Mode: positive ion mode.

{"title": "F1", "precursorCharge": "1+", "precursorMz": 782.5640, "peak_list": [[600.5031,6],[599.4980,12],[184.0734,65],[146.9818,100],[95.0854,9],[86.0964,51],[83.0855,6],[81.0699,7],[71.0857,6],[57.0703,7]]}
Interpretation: C42H82NNaO8P+; most likely C42H82NO8P as [M+Na]+. No structure assigned. Class: Glycerophospholipids. RT 335 s.
Annotated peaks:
57.0703: C4H9+
71.0857: C5H11+
81.0699: C6H9+
83.0855: C6H11+
86.0964: C5H12N+
95.0854: C7H11+
146.9818: C2H5NaO4P+

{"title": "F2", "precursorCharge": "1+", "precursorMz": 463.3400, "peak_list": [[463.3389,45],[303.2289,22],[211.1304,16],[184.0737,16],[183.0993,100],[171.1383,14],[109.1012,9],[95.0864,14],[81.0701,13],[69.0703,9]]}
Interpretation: Fragments with one fitting formula: 109.1012 C8H13+, 95.0864 C7H11+, 81.0701 C6H9+, 69.0703 C5H9+. RT 336 s.

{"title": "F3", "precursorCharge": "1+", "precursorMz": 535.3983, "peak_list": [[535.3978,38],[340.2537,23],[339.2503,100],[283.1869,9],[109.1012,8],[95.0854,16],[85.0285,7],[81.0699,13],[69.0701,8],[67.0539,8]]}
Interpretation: Fragments with one fitting formula: 109.1012 C8H13+, 95.0854 C7H11+, 85.0285 C4H5O2+, 81.0699 C6H9+, 69.0701 C5H9+, 67.0539 C5H7+. RT 336 s.

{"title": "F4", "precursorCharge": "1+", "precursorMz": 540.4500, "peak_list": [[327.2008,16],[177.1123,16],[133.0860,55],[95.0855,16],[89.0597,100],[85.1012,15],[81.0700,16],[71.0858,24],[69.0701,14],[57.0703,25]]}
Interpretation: C28H62NO8+; most likely C28H58O8 as [M+NH4]+. No structure assigned. RT 337 s.
Structure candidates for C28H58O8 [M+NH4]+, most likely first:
CCCCCCCCCCCCCCOCCOCCOCCOCCOCCOCCOCCO (50%)
other (50%)
Annotated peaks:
57.0703: C4H9+
69.0701: C5H9+
71.0858: C5H11+
81.0700: C6H9+
85.1012: C6H13+
95.0855: C7H11+
327.2008: C14H31O8+

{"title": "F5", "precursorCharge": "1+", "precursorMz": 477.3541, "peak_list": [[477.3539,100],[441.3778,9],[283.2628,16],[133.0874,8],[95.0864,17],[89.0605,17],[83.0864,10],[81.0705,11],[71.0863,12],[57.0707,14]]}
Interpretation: Precursor loses HCl to 441.3778. Fragments with one fitting formula: 95.0864 C7H11+, 89.0605 C4H9O2+, 83.0864 C6H11+, 81.0705 C6H9+, 71.0863 C5H11+, 57.0707 C4H9+. Commonly read as 89.0605 (polyethylene glycol unit), though other structures fit. RT 338 s.

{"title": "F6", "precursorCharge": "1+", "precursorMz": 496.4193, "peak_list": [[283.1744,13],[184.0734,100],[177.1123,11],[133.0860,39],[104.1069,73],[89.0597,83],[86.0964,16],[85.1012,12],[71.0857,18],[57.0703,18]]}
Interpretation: Fragments with one fitting formula: 104.1069 C5H14NO+, 89.0597 C4H9O2+, 86.0964 C5H12N+, 85.1012 C6H13+, 71.0857 C5H11+, 57.0703 C4H9+. Commonly read as 104.1069 (choline), 89.0597 (polyethylene glycol unit), though other structures fit. RT 338 s.

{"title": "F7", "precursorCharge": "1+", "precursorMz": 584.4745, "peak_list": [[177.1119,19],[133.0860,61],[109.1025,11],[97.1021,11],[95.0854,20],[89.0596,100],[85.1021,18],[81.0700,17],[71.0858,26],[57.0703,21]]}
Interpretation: [M+NH4]+ of C30H62O9; a weak lead is CCCCCCCCCCCCCCOCCOCCOCCOCCOCCOCCOCCOCCO or something close to it. Class: Organooxygen compounds. RT 338 s.
Structure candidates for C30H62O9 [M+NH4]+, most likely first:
CCCCCCCCCCCCCCOCCOCCOCCOCCOCCOCCOCCOCCO (56%)
other (44%)
Annotated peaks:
57.0703: C4H9+
71.0858: C5H11+
81.0700: C6H9+
85.1021: C6H13+
89.0596: C4H9O2+
95.0854: C7H11+
97.1021: C7H13+
133.0860: C6H13O3+
177.1119: C8H17O4+

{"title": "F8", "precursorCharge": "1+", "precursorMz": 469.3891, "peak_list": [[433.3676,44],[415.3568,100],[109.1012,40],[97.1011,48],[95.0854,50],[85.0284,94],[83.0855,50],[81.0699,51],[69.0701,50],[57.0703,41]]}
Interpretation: Precursor loses 2 H2O to 433.3676, 3 H2O to 415.3568. Tentative formulas, best first: C28H53O5+ (91% of fragment height). The first would be C28H52O5 as [M+H]+. Under C28H53O5+: fragments: 433.3676 C28H49O3+, 415.3568 C28H47O2+, 109.1012 C8H13+, 97.1011 C7H13+, 95.0854 C7H11+, 85.0284 C4H5O2+, 83.0855 C6H11+, 81.0699 C6H9+, 69.0701 C5H9+, 57.0703 C4H9+. RT 339 s.

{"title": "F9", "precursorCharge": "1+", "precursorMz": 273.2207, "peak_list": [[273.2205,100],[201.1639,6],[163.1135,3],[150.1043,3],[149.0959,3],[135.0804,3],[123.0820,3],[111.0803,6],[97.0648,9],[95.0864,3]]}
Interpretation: C19H29O+; most likely C19H28O as [M+H]+. No structure assigned. RT 340 s.
Annotated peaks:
95.0864: C7H11+
97.0648: C6H9O+
111.0803: C7H11O+
135.0804: C9H11O+
149.0959: C10H13O+
150.1043: C10H14O+•
201.1639: C15H21+ loss of C4H8O
273.2205: C19H29O+ precursor

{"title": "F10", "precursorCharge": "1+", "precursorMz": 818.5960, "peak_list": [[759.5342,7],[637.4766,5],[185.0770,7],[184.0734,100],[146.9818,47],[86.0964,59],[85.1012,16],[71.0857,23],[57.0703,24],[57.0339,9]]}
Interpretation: A weak lead: PC 36:2;O2, C44H84NO10P, [M+H]+. RT 340 s.
Annotated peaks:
57.0339: C3H5O+
57.0703: C4H9+
71.0857: C5H11+
85.1012: C6H13+
86.0964: C5H12N+
184.0734: C5H15NO4P+

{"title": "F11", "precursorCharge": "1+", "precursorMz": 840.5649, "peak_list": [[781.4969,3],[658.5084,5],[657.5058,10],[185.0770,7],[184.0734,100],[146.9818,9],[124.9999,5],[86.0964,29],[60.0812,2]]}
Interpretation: Tentative composition C46H81NO10P+. What was isolated is the M+2 isotope of that ion. RT 340 s.

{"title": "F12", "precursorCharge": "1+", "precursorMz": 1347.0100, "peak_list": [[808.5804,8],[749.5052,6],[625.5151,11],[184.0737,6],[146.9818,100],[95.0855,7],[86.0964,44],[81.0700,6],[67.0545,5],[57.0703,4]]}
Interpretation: Fragments with one fitting formula: 95.0855 C7H11+, 86.0964 C5H12N+, 81.0700 C6H9+, 67.0545 C5H7+. RT 340 s.

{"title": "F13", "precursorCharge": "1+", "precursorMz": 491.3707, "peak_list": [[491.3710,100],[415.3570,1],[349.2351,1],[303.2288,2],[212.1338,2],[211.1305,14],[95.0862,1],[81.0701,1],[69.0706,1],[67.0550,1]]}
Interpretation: Tentative composition C30H51O5+. This scan alone may not settle the call. RT 341 s.

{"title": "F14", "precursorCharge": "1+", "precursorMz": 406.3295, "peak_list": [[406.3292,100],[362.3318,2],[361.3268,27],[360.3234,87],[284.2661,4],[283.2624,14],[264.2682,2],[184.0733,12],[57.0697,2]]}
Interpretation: C23H45NNaO3+; most likely C23H45NO3 as [M+Na]+. No structure assigned. This ion alone may not settle the call. RT 341 s.
Annotated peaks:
283.2624: C18H35O2+
360.3234: C22H43NNaO+ loss of CH2O2
406.3292: C23H45NNaO3+ precursor

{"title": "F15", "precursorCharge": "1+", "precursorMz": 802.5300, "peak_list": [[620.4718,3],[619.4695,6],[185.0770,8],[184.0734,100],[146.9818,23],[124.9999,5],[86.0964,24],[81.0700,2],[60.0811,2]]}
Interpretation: Tentative composition C44H78NNaO8P+. Class: Glycerophospholipids. RT 341 s.
Annotated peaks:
86.0964: C5H12N+
146.9818: C2H5NaO4P+

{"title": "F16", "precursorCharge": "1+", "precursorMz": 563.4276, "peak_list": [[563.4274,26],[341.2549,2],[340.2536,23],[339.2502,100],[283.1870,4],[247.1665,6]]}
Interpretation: Tentative composition C32H60NaO6+. RT 342 s.
Annotated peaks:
247.1665: C14H24NaO2+
339.2502: C18H36NaO4+
563.4274: C32H60NaO6+ precursor

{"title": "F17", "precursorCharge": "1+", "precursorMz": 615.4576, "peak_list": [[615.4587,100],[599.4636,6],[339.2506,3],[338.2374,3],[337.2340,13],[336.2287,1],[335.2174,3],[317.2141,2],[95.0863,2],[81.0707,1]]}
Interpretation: Tentative composition C36H64NaO6+. This ion alone may not settle the call. RT 342 s.
Annotated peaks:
81.0707: C6H9+
95.0863: C7H11+
335.2174: C18H32NaO4+
337.2340: C18H34NaO4+
615.4587: C36H64NaO6+ precursor

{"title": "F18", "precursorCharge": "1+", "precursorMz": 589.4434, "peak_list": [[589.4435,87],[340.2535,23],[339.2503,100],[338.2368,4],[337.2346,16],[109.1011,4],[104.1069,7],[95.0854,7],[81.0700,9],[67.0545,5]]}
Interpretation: Fragments with one fitting formula: 104.1069 C5H14NO+, 95.0854 C7H11+, 81.0700 C6H9+, 67.0545 C5H7+. RT 342 s.

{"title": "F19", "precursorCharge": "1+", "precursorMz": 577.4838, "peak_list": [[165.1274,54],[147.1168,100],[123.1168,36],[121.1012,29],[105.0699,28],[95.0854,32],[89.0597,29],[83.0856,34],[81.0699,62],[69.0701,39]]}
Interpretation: A weak lead: FA 36:3;O4, C36H66O6, [M+H-H2O]+. This scan alone may not settle the call. RT 343 s.
Annotated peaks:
69.0701: C5H9+
81.0699: C6H9+
83.0856: C6H11+
95.0854: C7H11+
105.0699: C8H9+
121.1012: C9H13+
123.1168: C9H15+
147.1168: C11H15+
165.1274: C11H17O+

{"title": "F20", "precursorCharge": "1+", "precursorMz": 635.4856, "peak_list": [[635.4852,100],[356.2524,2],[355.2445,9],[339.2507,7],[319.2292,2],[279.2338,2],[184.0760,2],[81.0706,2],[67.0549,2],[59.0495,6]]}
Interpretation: Fragments with one fitting formula: 81.0706 C6H9+, 67.0549 C5H7+, 59.0495 C3H7O+. RT 343 s.

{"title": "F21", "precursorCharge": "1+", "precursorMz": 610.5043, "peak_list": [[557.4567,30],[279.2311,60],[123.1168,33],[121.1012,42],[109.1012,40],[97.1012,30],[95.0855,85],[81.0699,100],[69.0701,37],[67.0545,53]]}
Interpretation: A weak lead: FA 36:4;O4, C36H64O6, [M+NH4]+. RT 343 s.
Annotated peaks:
67.0545: C5H7+
69.0701: C5H9+
81.0699: C6H9+
95.0855: C7H11+
97.1012: C7H13+
109.1012: C8H13+
121.1012: C9H13+
123.1168: C9H15+
279.2311: C18H31O2+
557.4567: C36H61O4+ loss of 2 H2O + NH3

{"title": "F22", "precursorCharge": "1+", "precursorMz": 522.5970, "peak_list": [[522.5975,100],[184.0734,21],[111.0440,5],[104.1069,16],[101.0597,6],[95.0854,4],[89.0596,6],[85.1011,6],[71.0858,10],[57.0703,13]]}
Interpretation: Fragments with one fitting formula: 104.1069 C5H14NO+, 95.0854 C7H11+, 89.0596 C4H9O2+, 85.1011 C6H13+, 71.0858 C5H11+, 57.0703 C4H9+. Commonly read as 104.1069 (choline), 89.0596 (polyethylene glycol unit), though other structures fit. RT 343 s.

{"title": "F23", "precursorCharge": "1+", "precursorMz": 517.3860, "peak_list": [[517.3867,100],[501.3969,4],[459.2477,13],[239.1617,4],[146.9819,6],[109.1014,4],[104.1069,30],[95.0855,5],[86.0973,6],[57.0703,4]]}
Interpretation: Fragments with one fitting formula: 109.1014 C8H13+, 104.1069 C5H14NO+, 95.0855 C7H11+, 86.0973 C5H12N+, 57.0703 C4H9+. Commonly read as 104.1069 (choline), 86.0973 (leucine or isoleucine immonium), though other structures fit. RT 343 s.

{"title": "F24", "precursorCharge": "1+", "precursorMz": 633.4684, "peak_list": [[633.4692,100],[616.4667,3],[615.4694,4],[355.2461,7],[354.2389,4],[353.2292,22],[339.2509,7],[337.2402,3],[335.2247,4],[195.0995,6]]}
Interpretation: Tentative composition C36H66NaO7+. This scan alone may not settle the call. RT 344 s.
Structure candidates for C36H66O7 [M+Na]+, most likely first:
CCCCCCC(O)CC=CCCCCCCCC(=O)OOOC(=O)CCCCCCCC=CCC(O)CCCCCC (6%)
CCCCCC=CCC(O)C(O)CCCCCCCC(=O)OOC(=O)CCCCCCCC=CCC(O)CCCCCC (in silico) (4%)
other (90%)
Annotated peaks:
195.0995: C9H16NaO3+
353.2292: C18H34NaO5+
616.4667: C36H65NaO6+•
633.4692: C36H66NaO7+ precursor

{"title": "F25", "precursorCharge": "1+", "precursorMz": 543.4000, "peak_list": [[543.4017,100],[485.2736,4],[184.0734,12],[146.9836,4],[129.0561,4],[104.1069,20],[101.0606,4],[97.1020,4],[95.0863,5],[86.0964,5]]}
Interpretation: Fragments with one fitting formula: 104.1069 C5H14NO+, 101.0606 C5H9O2+, 97.1020 C7H13+, 95.0863 C7H11+, 86.0964 C5H12N+. Commonly read as 104.1069 (choline), though other structures fit. RT 344 s.

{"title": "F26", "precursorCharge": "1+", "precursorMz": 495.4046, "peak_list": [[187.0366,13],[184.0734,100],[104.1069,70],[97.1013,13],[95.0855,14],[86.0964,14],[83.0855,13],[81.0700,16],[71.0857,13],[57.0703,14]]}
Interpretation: Fragments with one fitting formula: 104.1069 C5H14NO+, 97.1013 C7H13+, 95.0855 C7H11+, 86.0964 C5H12N+, 83.0855 C6H11+, 81.0700 C6H9+, 71.0857 C5H11+, 57.0703 C4H9+. Commonly read as 104.1069 (choline), though other structures fit. RT 344 s.

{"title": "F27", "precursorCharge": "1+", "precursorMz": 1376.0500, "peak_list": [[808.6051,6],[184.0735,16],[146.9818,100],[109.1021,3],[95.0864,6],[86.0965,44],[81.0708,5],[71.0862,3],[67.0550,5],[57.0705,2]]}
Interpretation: Ion formula C76H149N2O14P2+; adduct and structure open. This ion alone may not settle the call. Much of the strong signal is not assigned to this ion. RT 345 s.

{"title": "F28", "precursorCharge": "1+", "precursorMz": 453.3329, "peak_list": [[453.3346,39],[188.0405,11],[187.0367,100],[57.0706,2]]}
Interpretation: Tentative composition C23H50O6P+. Possibly formed in the source. RT 345 s.
Annotated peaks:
187.0367: C4H12O6P+
453.3346: C23H50O6P+ precursor

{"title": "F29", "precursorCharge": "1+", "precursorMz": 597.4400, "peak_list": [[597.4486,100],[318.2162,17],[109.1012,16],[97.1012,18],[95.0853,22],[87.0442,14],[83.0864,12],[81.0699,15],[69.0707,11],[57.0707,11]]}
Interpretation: Fragments with one fitting formula: 109.1012 C8H13+, 97.1012 C7H13+, 95.0853 C7H11+, 87.0442 C4H7O2+, 83.0864 C6H11+, 81.0699 C6H9+, 69.0707 C5H9+, 57.0707 C4H9+. RT 346 s.

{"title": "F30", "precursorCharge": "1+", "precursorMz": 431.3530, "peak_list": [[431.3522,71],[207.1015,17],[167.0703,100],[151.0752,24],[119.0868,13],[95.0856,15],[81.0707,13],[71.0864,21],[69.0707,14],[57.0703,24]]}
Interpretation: Fragments with one fitting formula: 95.0856 C7H11+, 81.0707 C6H9+, 71.0864 C5H11+, 69.0707 C5H9+, 57.0703 C4H9+. RT 346 s.

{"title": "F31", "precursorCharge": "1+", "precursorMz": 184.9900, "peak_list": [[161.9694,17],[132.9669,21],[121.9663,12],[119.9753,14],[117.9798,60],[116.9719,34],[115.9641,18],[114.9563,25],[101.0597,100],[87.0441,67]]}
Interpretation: Reads as inorganic or metal-containing ion. RT 346 s.

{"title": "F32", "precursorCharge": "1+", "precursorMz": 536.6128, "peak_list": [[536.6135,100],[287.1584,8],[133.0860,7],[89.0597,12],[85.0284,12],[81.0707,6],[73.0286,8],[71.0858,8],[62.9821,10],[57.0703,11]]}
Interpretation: Fragments with one fitting formula: 89.0597 C4H9O2+, 85.0284 C4H5O2+, 81.0707 C6H9+, 73.0286 C3H5O2+, 71.0858 C5H11+, 57.0703 C4H9+. Commonly read as 89.0597 (polyethylene glycol unit), though other structures fit. RT 347 s.

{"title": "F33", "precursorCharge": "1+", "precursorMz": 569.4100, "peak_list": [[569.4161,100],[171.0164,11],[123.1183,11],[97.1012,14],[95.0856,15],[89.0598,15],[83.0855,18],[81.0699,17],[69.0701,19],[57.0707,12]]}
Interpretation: Fragments with one fitting formula: 97.1012 C7H13+, 95.0856 C7H11+, 89.0598 C4H9O2+, 83.0855 C6H11+, 81.0699 C6H9+, 69.0701 C5H9+, 57.0707 C4H9+. Commonly read as 89.0598 (polyethylene glycol unit), though other structures fit. RT 347 s.

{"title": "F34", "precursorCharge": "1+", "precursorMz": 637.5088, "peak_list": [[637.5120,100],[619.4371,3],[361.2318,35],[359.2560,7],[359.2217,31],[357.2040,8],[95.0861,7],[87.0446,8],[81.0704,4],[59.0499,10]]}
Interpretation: Fragments with one fitting formula: 95.0861 C7H11+, 87.0446 C4H7O2+, 81.0704 C6H9+, 59.0499 C3H7O+. RT 348 s.

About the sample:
Organism: Homo sapiens
Instrument: Q Exactive
Preparation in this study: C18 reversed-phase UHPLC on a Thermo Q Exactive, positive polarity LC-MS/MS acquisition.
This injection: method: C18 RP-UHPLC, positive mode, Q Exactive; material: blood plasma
Title: ONR HumanStudy
